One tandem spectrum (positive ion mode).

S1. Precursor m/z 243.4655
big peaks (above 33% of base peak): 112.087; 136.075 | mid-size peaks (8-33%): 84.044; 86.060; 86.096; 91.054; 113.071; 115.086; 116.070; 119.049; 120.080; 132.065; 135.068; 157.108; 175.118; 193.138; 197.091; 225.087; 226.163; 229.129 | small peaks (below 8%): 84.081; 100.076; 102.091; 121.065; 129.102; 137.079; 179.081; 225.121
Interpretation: Unassigned. tR 0.5 min.

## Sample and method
Source: Homo sapiens
Instrument: Q Exactive
Study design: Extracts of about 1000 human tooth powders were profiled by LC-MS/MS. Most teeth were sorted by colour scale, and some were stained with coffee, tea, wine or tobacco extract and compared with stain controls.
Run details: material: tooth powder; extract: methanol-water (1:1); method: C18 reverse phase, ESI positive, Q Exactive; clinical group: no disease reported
Data set: phase2 1000 teeth
